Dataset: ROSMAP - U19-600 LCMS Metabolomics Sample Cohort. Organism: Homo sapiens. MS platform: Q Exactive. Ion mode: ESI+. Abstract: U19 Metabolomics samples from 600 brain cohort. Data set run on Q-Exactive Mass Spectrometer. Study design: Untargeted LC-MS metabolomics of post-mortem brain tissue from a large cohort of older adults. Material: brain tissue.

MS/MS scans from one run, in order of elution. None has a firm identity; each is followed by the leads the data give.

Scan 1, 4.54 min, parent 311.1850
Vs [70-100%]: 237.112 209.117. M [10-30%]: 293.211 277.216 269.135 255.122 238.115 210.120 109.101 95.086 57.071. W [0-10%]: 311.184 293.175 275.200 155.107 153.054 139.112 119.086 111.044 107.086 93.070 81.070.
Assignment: C17H27O5+; most likely C17H26O5 as [M+H]+. No structure assigned.
Annotated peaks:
- 311.184 = C17H27O5+ (precursor)
- 293.175 = C17H25O4+ loss of H2O
- 237.112 = C13H17O4+ loss of C4H10O
- 209.117 = C12H17O3+
- 155.107 = C9H15O2+
- 153.054 = C8H9O3+
- 139.112 = C9H15O+
- 119.086 = C9H11+
- 111.044 = C6H7O2+
- 109.101 = C8H13+
- 107.086 = C8H11+
- 95.086 = C7H11+
- 93.070 = C7H9+
- 81.070 = C6H9+
- 57.071 = C4H9+

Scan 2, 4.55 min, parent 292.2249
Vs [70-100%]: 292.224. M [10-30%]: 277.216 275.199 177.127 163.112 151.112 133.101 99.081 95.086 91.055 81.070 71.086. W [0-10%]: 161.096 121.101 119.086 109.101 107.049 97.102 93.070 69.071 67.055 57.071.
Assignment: Losses from the precursor: NH3 to 275.199. Low-mass fragments fit 109.101 C8H13+, 99.081 C6H11O+, 97.102 C7H13+, 95.086 C7H11+, 91.055 C7H7+, 81.070 C6H9+. Often a marker: 91.055 (benzyl or tropylium); isomers are possible.

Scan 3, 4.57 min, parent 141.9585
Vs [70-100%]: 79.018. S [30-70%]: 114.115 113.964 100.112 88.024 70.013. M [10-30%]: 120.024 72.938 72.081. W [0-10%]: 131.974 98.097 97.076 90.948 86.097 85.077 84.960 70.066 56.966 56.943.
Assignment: Reads as iron adduct ion (FeC3H4NO2+). This scan alone may not settle the call.

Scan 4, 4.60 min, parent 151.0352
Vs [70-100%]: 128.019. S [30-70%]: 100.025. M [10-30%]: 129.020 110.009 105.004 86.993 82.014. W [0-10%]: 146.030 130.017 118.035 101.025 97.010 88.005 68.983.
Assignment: Reads as magnesium adduct ion (MgC5H7N2O2+).

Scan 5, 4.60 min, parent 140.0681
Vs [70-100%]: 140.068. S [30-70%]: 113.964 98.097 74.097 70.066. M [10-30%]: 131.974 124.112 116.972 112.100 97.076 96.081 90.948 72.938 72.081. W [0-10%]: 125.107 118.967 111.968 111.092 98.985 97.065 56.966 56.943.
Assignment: Unassigned.

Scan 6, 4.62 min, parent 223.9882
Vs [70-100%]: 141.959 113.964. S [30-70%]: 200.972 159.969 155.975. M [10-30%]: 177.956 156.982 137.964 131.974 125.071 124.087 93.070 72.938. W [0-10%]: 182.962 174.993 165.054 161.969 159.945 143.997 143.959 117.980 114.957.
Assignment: Likely inorganic or metal-containing ion.

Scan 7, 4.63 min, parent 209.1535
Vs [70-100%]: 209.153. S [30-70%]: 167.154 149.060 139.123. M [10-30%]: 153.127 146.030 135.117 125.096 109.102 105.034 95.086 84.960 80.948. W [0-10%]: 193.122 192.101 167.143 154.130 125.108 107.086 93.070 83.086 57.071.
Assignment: Ion formula probably C13H21O2+.
Annotated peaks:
- 209.153 = C13H21O2+ (precursor)
- 193.122 = C12H17O2+ loss of CH4
- 167.143 = C11H19O+ loss of C2H2O
- 153.127 = C10H17O+ loss of C3H4O
- 135.117 = C10H15+ loss of C3H6O2
- 125.096 = C8H13O+ loss of C5H8O
- 109.102 = C8H13+
- 107.086 = C8H11+
- 105.034 = C7H5O+
- 95.086 = C7H11+
- 93.070 = C7H9+
- 83.086 = C6H11+
- 57.071 = C4H9+

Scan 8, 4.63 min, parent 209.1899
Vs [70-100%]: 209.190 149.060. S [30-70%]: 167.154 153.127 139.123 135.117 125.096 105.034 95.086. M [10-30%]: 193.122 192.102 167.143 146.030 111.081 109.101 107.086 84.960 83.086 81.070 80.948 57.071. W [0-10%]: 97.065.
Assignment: Ion formula C14H25O+; adduct and structure open.

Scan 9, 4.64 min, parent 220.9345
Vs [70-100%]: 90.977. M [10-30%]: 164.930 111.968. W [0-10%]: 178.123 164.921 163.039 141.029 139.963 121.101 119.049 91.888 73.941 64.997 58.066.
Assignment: Likely inorganic or metal-containing ion.

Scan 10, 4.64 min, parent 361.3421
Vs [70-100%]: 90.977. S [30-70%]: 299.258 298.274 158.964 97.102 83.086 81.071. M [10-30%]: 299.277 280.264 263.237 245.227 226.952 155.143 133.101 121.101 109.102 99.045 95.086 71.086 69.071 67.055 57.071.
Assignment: Low-mass fragments fit 155.143 C10H19O+, 133.101 C10H13+, 121.101 C9H13+, 109.102 C8H13+, 99.045 C5H7O2+, 97.102 C7H13+, 95.086 C7H11+.

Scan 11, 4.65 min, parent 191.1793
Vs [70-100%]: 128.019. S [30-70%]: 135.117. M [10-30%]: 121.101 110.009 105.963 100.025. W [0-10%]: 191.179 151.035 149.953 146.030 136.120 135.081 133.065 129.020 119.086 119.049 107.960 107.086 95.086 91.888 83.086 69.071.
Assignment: Ion formula probably C14H23+. Much of the strong signal is not assigned to this ion.

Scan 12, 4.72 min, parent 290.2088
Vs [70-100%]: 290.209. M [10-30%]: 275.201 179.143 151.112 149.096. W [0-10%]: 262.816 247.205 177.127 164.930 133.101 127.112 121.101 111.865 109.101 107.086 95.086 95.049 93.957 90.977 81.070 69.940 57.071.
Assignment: Ion formula C16H29NNaO2+; adduct and structure open. Another ion of the same compound would help confirm this.
Annotated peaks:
- 290.209 = C16H29NNaO2+ (precursor)
- 179.143 = C12H19O+
- 177.127 = C12H17O+
- 151.112 = C10H15O+
- 149.096 = C10H13O+
- 133.101 = C10H13+
- 127.112 = C8H15O+
- 121.101 = C9H13+
- 109.101 = C8H13+
- 107.086 = C8H11+
- 95.086 = C7H11+
- 95.049 = C6H7O+
- 81.070 = C6H9+
- 57.071 = C4H9+

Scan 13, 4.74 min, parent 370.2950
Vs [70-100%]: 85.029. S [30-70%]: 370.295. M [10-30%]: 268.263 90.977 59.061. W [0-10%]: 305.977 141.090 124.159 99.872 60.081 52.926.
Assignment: Ion formula C21H40NO4+; adduct and structure open. Likely class: Fatty Acyls. This scan alone may not settle the call.
Annotated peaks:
- 370.295 = C21H40NO4+ (precursor)
- 141.090 = C8H13O2+
- 85.029 = C4H5O2+
- 60.081 = C3H10N+

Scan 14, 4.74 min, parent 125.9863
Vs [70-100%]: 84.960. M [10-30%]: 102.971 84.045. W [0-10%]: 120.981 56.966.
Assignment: Reads as calcium adduct ion (CaC3H4NO2+).

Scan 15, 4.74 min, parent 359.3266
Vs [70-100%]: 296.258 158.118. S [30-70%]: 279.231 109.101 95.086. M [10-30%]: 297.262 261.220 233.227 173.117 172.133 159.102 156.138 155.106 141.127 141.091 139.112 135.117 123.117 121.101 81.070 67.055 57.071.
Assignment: Ion formula probably C20H43N2O3+.
Annotated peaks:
- 296.258 = C18H34NO2+ loss of C2H9NO
- 233.227 = C17H29+
- 173.117 = C9H17O3+
- 172.133 = C9H18NO2+
- 159.102 = C8H15O3+
- 158.118 = C8H16NO2+
- 156.138 = C9H18NO+
- 155.106 = C9H15O2+
- 141.127 = C9H17O+
- 141.091 = C8H13O2+
- 139.112 = C9H15O+
- 135.117 = C10H15+
- 123.117 = C9H15+
- 121.101 = C9H13+
- 109.101 = C8H13+
- 95.086 = C7H11+
- 81.070 = C6H9+
- 67.055 = C5H7+
- 57.071 = C4H9+
